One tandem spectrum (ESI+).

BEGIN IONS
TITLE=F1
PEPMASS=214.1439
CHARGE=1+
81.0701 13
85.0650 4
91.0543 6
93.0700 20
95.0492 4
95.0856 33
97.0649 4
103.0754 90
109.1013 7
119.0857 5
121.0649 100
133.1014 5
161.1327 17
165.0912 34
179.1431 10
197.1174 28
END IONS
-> Neutral losses: NH3 to 197.1174. Peaks explained: 165.0912 C10H13O2+, 121.0649 C8H9O+, 103.0754 C5H11O2+, 95.0856 C7H11+. Tentatively 2-(2-methoxyethoxy)ethoxybenzene, COCCOCCOc1ccccc1 (C11H16O3, [M+NH4]+). Class: Phenol ethers. Eluted at 452 s.
Ranked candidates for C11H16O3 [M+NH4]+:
2-(2-methoxyethoxy)ethoxybenzene, COCCOCCOc1ccccc1, p=0.57
other, p=0.43

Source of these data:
Source given for the study: environmental samples
MS platform: Q Exactive
Study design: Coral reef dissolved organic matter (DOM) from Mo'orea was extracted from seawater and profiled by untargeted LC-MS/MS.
Setting: coral reef, Mo'orea
Method: Q Exactive LC-MS/MS, PPL extract
Material: seawater DOM (PPL extract)
Data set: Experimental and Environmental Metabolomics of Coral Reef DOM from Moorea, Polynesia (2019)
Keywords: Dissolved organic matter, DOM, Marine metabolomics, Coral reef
